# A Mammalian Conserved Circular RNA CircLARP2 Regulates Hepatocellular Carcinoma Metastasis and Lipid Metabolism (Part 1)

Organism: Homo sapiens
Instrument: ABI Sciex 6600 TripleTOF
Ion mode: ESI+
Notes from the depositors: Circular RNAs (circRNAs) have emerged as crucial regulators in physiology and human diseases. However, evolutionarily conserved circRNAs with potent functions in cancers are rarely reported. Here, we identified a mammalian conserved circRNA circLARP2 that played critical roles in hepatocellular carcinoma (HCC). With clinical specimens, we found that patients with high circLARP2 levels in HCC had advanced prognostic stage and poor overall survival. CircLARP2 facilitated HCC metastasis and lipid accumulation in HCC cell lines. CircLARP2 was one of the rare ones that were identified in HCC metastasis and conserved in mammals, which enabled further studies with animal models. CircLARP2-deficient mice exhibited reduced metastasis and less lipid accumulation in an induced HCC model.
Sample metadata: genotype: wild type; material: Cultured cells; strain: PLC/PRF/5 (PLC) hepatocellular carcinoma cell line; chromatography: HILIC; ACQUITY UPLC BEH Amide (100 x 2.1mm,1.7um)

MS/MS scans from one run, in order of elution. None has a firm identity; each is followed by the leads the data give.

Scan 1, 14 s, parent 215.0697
121.0273:100 = C7H5O2+;93.0340:16 = C6H5O+;65.0402:12;43.0553:5;69.0718:5;95.0809:5;95.0905:5
Annotation: Ion formula probably C13H11O3+. This spectrum alone may not be enough to confirm it. Confidence 0.84. The spectrum may be mixed.
Ranked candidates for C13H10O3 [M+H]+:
  phenyl (E)-3-(furan-2-yl)prop-2-enoate, O=C(C=Cc1ccco1)Oc1ccccc1 32%
  Phenyl salicylate, O=C(Oc1ccccc1)c1ccccc1O 9%
  none of these 59%

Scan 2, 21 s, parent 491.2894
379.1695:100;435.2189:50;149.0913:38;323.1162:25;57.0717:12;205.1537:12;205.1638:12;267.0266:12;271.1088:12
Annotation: Composition C28H44O5P+; not identified further. A better scan would help confirm this.

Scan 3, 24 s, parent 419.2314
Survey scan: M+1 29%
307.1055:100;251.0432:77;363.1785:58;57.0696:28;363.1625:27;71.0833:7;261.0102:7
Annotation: Ion formula probably C24H36O4P+. May be an in-source fragment. Some main peaks are unassigned, so the spectrum may be mixed.

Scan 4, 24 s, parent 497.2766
497.2746:100 = C28H43NaO4P+ precursor;441.2434:28;133.0777:14;441.2169:14 = C24H35NaO4P+
Annotation: Composition C28H43NaO4P+; not identified further. Another ion of the same compound would help confirm this. Confidence 0.93. The spectrum may be mixed.

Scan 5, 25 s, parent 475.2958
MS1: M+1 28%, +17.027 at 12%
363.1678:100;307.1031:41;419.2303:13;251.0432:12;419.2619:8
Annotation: Composition C28H44O4P+; not identified further. A better scan would help confirm this. Some main peaks are unassigned, so the spectrum may be mixed.

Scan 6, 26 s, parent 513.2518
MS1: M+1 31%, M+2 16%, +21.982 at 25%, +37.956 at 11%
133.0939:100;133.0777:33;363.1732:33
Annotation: Ion formula probably C28H43KO4P+. Another ion of the same compound would help confirm this.

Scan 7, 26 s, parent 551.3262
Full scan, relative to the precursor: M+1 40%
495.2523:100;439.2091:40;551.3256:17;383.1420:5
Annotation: Ion formula probably C34H48O4P+. A better scan would help confirm this. Some main peaks are unassigned, so the spectrum may be mixed.

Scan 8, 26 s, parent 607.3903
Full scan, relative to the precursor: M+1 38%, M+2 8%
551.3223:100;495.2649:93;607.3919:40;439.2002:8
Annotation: Ion formula probably C38H56O4P+. A better scan would help confirm this.

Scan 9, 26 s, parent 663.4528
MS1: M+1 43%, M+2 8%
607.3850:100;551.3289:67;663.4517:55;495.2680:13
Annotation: Likely Tris(2,4-di-tert-butylphenyl)phosphate, CC(C)(C)c1ccc(OP(=O)(Oc2ccc(C(C)(C)C)cc2C(C)(C)C)Oc2ccc(C(C)(C)C)cc2C(C)(C)C)c(C(C)(C)C)c1 (C42H63O4P, [M+H]+).

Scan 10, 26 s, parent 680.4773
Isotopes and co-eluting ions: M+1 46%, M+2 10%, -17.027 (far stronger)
663.4553:100 = C42H64O4P+;607.3954:49 = C38H56O4P+;551.3289:10 = C34H48O4P+
Annotation: Likely Tris(2,4-di-tert-butylphenyl)phosphate, CC(C)(C)c1ccc(OP(=O)(Oc2ccc(C(C)(C)C)cc2C(C)(C)C)Oc2ccc(C(C)(C)C)cc2C(C)(C)C)c(C(C)(C)C)c1 (C42H63O4P, [M+NH4]+). Likely class: Organic phosphoric acids and derivatives. Confidence 0.73.
Ranked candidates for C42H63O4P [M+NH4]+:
  Tris(2,4-di-tert-butylphenyl)phosphate, CC(C)(C)c1ccc(OP(=O)(Oc2ccc(C(C)(C)C)cc2C(C)(C)C)Oc2ccc(C(C)(C)C)cc2C(C)(C)C)c(C(C)(C)C)c1 73%
  tris(3,5-ditert-butylphenyl) phosphate, CC(C)(C)c1cc(OP(=O)(Oc2cc(C(C)(C)C)cc(C(C)(C)C)c2)Oc2cc(C(C)(C)C)cc(C(C)(C)C)c2)cc(C(C)(C)C)c1 4%
  none of these 23%

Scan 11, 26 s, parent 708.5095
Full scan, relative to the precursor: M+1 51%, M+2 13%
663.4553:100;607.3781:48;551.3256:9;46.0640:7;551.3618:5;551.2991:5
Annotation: Precursor loses C2H7N to 663.4553. By mass alone: 46.0640 C2H8N+.

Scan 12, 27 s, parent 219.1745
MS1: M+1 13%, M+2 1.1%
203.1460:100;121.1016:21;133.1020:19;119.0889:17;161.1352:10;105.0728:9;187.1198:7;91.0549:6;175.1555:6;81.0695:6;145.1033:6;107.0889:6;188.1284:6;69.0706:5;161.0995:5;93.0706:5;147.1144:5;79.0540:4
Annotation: By mass alone: 133.1020 C10H13+, 121.1016 C9H13+, 93.0706 C7H9+, 91.0549 C7H7+, 69.0706 C5H9+.

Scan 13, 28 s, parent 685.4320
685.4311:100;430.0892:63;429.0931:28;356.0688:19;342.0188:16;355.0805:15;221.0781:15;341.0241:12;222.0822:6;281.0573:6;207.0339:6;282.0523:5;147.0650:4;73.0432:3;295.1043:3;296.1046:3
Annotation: Reads as siloxane background ion. Confidence 0.95. The spectrum may be mixed.

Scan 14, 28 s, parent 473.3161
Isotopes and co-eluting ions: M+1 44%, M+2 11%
361.1942:100 = C21H30O3P+;417.2588:25;305.1288:10 = C17H22O3P+
Annotation: Ion formula probably C29H46O3P+. Likely class: Benzene and substituted derivatives. Confidence 0.72.
Ranked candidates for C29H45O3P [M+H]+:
  CC(C)(C)c1ccc(OP(C)(=O)Oc2ccc(C(C)(C)C)cc2C(C)(C)C)c(C(C)(C)C)c1 30%
  bis(2,4-ditert-butylphenyl) methyl phosphite, COP(Oc1ccc(C(C)(C)C)cc1C(C)(C)C)Oc1ccc(C(C)(C)C)cc1C(C)(C)C 11%
  Cc1cc(C(C)(C)C)c(OP(O)Oc2ccc(C(C)(C)C)cc2C(C)(C)C)c(C(C)(C)C)c1 4%
  Cc1cc(C(C)(C)C)cc(C(C)(C)C)c1OP(O)Oc1ccc(C(C)(C)C)cc1C(C)(C)C 3%
  none of these 52%

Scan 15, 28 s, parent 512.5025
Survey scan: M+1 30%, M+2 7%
512.5059:100 = C32H66NO3+ precursor;256.2622:21 = C16H34NO+;283.2667:14;361.2022:2;228.2391:1;274.2716:1 = C16H36NO2+;311.2938:1 = C20H39O2+;417.2531:1;417.2703:1;510.9197:1
Annotation: Composition C32H66NO3+; not identified further. A better scan would help confirm this. Confidence 0.97.
Ranked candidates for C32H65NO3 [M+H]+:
  2-[dodecyl(2-hydroxyethyl)amino]ethyl hexadecanoate, CCCCCCCCCCCCCCCC(=O)OCCN(CCO)CCCCCCCCCCCC 10%
  none of these 90%

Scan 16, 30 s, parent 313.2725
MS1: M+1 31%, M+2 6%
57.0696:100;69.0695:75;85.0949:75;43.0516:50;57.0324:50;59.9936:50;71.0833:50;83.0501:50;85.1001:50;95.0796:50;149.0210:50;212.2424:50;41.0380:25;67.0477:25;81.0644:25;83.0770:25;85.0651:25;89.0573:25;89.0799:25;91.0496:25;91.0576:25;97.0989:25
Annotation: Ion formula probably C19H37O3+. Some main peaks are unassigned, so the spectrum may be mixed.

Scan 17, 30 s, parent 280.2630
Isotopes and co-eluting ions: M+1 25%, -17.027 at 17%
95.0864:100 = C7H11+;81.0707:97 = C6H9+;69.0695:91 = C5H9+;83.0834:66;67.0546:57 = C5H7+;109.0992:55;55.0548:51 = C4H7+;97.1017:32 = C7H13+;150.0262:29;93.0692:28 = C7H9+;133.1004:28 = C10H13+;57.0696:27 = C4H9+;107.0860:24 = C8H11+;119.0858:24 = C9H11+;147.1127:23;149.0210:21;105.0714:20;121.1031:19;123.1186:19;79.0552:17 = C6H7+;100.0749:14 = C5H10NO+;97.0643:14 = C6H9O+
Annotation: A weak lead: FA 18:2 amide, C18H33NO, [M+H]+. Confidence 0.66.

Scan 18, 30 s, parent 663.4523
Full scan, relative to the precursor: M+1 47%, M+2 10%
607.3919:100 = C38H56O4P+;551.3289:51 = C34H48O4P+;663.4589:40 = C42H64O4P+ precursor;495.2649:10 = C30H40O4P+
Annotation: Likely Tris(2,4-di-tert-butylphenyl)phosphate, CC(C)(C)c1ccc(OP(=O)(Oc2ccc(C(C)(C)C)cc2C(C)(C)C)Oc2ccc(C(C)(C)C)cc2C(C)(C)C)c(C(C)(C)C)c1 (C42H63O4P, [M+H]+). Likely class: Organic phosphoric acids and derivatives. Confidence 0.78.
Ranked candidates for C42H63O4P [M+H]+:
  Tris(2,4-di-tert-butylphenyl)phosphate, CC(C)(C)c1ccc(OP(=O)(Oc2ccc(C(C)(C)C)cc2C(C)(C)C)Oc2ccc(C(C)(C)C)cc2C(C)(C)C)c(C(C)(C)C)c1 78%
  none of these 22%

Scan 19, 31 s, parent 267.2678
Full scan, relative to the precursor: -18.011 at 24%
95.0863:100 = C7H11+;81.0681:89;67.0534:73 = C5H7+;69.0706:34 = C5H9+;109.0991:34;55.0537:33 = C4H7+;83.0859:31 = C6H11+;97.0988:25;123.1154:11 = C9H15+;43.0525:10;57.0685:10 = C4H9+;79.0552:10 = C6H7+;98.9842:9;41.0416:8;85.0611:7;71.0844:6 = C5H11+;111.1133:5
Annotation: A weak lead: FOH 18:2, C18H34O, [M+H]+. Confidence 0.52.

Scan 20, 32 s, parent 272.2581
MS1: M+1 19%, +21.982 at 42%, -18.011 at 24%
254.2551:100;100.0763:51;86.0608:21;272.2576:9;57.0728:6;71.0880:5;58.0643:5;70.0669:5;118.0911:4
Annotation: Composition C16H34NO2+; not identified further. A better scan would help confirm this. Some main peaks are unassigned, so the spectrum may be mixed.

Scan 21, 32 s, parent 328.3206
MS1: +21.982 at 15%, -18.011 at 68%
310.3103:100 = C20H40NO+;100.0707:22;328.3228:20 = C20H42NO2+ precursor;86.0569:16;62.0606:12 = C2H8NO+
Annotation: Ion formula probably C20H42NO2+. Another ion of the same compound would help confirm this. Confidence 0.52.

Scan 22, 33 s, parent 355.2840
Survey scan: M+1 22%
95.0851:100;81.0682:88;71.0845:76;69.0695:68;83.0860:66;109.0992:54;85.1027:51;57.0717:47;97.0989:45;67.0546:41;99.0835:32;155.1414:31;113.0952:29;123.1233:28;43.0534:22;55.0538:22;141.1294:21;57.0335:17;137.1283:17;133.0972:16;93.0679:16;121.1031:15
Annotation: Composition C21H39O4+; not identified further. Another ion of the same compound would help confirm this. Some main peaks are unassigned, so the spectrum may be mixed.
